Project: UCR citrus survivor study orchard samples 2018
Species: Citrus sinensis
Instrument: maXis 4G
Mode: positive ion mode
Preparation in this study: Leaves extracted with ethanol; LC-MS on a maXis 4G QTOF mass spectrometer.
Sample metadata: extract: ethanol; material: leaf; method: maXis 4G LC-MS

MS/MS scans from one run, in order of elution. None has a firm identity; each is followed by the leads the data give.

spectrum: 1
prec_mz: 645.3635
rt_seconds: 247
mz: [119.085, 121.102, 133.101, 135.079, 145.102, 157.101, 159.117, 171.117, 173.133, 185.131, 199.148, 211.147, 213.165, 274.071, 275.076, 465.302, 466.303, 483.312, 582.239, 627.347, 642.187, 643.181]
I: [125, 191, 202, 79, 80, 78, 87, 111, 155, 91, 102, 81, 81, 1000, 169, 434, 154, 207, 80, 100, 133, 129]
Best ion formula, uncertain: C36H53O10+.

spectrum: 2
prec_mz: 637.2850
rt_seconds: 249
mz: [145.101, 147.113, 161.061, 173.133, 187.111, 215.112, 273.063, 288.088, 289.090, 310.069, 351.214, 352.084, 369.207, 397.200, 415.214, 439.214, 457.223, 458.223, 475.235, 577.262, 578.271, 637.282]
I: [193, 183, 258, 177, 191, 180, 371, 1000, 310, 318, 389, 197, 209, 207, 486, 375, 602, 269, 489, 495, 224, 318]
Neutral losses: C6H12O6 to 457.223. Fragments with one fitting formula: 173.133 C13H17+, 147.113 C6H15N2O2+, 145.101 C11H13+. No confident formula. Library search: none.

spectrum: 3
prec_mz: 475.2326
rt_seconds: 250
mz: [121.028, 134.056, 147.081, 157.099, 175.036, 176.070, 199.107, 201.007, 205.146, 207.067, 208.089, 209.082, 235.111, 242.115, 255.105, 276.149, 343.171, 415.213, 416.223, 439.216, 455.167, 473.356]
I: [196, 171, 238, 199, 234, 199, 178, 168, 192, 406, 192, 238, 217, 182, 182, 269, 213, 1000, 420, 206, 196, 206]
Best ion formula, uncertain: C26H35O8+. This scan alone may not settle the call.

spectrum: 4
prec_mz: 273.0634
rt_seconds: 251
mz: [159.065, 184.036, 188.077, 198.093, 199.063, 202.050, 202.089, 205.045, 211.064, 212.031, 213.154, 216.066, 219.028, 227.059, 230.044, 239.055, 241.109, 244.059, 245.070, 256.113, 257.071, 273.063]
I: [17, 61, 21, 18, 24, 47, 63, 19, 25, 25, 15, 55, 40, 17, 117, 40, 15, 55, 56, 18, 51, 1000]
Neutral losses: CH2O2 to 227.059, C2H2O3 to 199.063. Fragments with one fitting formula: 159.065 C7H11O4+. No confident formula. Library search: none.

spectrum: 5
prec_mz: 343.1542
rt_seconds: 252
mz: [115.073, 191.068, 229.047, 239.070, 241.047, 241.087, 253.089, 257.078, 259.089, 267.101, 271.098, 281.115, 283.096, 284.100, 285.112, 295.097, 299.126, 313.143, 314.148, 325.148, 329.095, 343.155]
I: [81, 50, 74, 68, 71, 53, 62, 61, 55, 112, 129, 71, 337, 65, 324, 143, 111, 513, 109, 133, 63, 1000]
Best ion formula, uncertain: C20H23O5+. This scan alone may not settle the call.
Assigned peaks: m/z 239.070 C15H11O3+ (loss of C5H12O2) | m/z 241.087 C15H13O3+ (loss of C5H10O2) | m/z 267.101 C17H15O3+ (loss of C3H8O2) | m/z 283.096 C17H15O4+ (loss of C3H8O) | m/z 285.112 C17H17O4+ (loss of C3H6O) | m/z 295.097 C18H15O4+ (loss of C2H8O) | m/z 313.143 C19H21O4+ (loss of CH2O) | m/z 343.155 C20H23O5+ (precursor)

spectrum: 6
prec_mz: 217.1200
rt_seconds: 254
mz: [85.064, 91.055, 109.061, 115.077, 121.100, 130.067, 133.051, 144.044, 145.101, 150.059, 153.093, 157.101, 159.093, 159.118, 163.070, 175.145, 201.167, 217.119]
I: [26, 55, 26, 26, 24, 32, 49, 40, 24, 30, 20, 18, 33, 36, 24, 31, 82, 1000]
Ion formula C12H18NaO2+; adduct and structure open. Another ion of the same compound would help confirm this.

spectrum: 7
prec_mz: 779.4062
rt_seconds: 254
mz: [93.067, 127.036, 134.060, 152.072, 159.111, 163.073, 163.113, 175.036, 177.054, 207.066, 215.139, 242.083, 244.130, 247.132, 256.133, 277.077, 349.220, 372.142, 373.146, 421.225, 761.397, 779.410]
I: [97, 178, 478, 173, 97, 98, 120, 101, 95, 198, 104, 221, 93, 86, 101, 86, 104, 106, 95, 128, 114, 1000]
C37H56N8NaO9+; most likely C37H56N8O9 as [M+Na]+. No structure assigned. Another ion of the same compound would help confirm this.
Assigned peaks: m/z 134.060 C8H8NO+ | m/z 177.054 C10H9O3+ | m/z 207.066 C12H7N4+ | m/z 215.139 C10H19N2O3+ | m/z 242.083 C17H10N2+• | m/z 247.132 C13H17N3O2+• | m/z 349.220 C13H29N6O5+ | m/z 761.397 C37H54N8NaO8+ (loss of H2O) | m/z 779.410 C37H56N8NaO9+ (precursor)

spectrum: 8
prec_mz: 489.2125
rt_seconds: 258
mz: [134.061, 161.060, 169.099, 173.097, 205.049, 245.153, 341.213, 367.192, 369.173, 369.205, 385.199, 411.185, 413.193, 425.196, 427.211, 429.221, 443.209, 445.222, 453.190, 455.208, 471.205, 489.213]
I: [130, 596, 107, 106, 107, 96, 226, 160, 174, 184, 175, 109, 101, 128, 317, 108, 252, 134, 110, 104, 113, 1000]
C26H33O9+; most likely C26H32O9 as [M+H]+. No structure assigned.
Assigned peaks: m/z 161.060 C10H9O2+ | m/z 173.097 C12H13O+ | m/z 205.049 C11H9O4+ | m/z 245.153 C16H21O2+ | m/z 341.213 C22H29O3+ (loss of C4H4O6) | m/z 367.192 C23H27O4+ (loss of C3H6O5) | m/z 425.196 C25H29O6+ (loss of CH2O2 + H2O) | m/z 427.211 C25H31O6+ (loss of CH2O3) | m/z 445.222 C25H33O7+ (loss of CO2) | m/z 453.190 C26H29O7+ (loss of 2 H2O) | m/z 489.213 C26H33O9+ (precursor)
Candidates for C26H32O9 [M+H]+, with the chance of each: Limonoate A-ring-lactone, CC1(C)OC2CC(=O)OCC23C1CC(=O)C1(C)C3CCC(C)(C(O)c2ccoc2)C12OC2C(=O)O: 14% | isolimonoic acid, CC1(C)OCC2(C(O)CC(=O)O)C1CC(=O)C1(C)C2CCC2(C)C(c3ccoc3)OC(=O)C3OC321: 12% | Ichangin, CC(C)(O)C1CC(=O)C2(C)C(CCC3(C)C(c4ccoc4)OC(=O)C4OC432)C12COC(=O)CC2O: 6% | CC1(C)OC(CC(=O)O)C2(CO)C1CC(=O)C1(C)C2CCC2(C)C(c3ccoc3)OC(=O)C3OC321: 3% | none of these: 65%

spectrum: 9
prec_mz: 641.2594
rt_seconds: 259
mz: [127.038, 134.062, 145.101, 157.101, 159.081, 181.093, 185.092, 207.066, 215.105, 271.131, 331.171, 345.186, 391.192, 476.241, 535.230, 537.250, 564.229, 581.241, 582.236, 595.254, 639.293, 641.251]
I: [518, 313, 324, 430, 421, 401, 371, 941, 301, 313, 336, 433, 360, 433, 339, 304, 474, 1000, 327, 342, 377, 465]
Neutral losses: CH2O2 to 595.254. Fragments with one fitting formula: 157.101 C12H13+, 145.101 C11H13+. No confident formula. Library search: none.

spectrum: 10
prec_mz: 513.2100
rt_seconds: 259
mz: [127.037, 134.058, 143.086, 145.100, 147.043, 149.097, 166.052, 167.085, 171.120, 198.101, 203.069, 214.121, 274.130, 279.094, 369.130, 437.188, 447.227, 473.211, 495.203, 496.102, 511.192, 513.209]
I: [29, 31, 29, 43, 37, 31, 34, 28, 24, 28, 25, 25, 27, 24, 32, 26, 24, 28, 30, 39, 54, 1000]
Best ion formula, uncertain: C26H34NaO9+. This scan alone may not settle the call.

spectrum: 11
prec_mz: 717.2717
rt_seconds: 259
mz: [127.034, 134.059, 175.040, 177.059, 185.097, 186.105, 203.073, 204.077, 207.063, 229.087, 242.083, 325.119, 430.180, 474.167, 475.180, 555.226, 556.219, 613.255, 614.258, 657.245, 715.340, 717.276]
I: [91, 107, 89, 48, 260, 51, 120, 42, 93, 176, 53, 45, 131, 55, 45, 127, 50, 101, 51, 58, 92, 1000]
Best ion formula, uncertain: C34H46NaO15+. This scan alone may not settle the call.

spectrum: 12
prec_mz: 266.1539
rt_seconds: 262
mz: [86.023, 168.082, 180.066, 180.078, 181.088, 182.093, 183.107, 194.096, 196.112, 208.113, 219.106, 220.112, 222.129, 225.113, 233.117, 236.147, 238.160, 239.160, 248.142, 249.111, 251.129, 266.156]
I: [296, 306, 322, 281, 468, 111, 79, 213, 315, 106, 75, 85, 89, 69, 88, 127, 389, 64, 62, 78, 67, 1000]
Ion formula C18H20NO+; adduct and structure open. This scan alone may not settle the call.

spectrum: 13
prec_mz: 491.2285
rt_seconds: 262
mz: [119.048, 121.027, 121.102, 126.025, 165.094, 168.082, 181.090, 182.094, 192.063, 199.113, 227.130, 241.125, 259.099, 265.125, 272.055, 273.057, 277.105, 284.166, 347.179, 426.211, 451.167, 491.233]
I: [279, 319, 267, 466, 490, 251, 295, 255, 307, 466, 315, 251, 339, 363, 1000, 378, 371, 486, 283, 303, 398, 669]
Fragments with one fitting formula: 121.102 C9H13+. No confident formula. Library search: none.

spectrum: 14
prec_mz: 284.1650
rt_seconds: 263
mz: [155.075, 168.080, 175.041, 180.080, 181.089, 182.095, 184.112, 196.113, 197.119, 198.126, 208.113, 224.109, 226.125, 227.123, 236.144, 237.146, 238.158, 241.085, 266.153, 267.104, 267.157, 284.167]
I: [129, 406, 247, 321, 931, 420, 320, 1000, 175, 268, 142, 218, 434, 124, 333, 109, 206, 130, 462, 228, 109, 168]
Ion formula C18H22NO2+; adduct and structure open. This scan alone may not settle the call.
Assigned peaks: m/z 168.080 C12H10N+ (loss of C6H12O2) | m/z 180.080 C13H10N+ (loss of C5H12O2) | m/z 181.089 C13H11N+• | m/z 184.112 C13H14N+ (loss of C5H8O2) | m/z 196.113 C14H14N+ (loss of C4H8O2) | m/z 208.113 C15H14N+ (loss of C3H8O2) | m/z 236.144 C17H18N+ (loss of CH4O2) | m/z 238.158 C17H20N+ (loss of CH2O2) | m/z 266.153 C18H20NO+ (loss of H2O) | m/z 284.167 C18H22NO2+ (precursor)

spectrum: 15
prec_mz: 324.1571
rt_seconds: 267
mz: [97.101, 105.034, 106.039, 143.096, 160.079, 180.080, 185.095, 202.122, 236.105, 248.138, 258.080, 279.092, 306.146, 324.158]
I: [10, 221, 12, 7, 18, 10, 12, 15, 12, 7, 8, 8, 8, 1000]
C18H23NNaO3+; most likely C18H23NO3 as [M+Na]+. No structure assigned. Likely class: Indoles and derivatives. Another ion of the same compound would help confirm this.
Assigned peaks: m/z 97.101 C7H13+ | m/z 105.034 C7H5O+ | m/z 236.105 C14H15NNaO+ (loss of C4H8O2) | m/z 324.158 C18H23NNaO3+ (precursor)
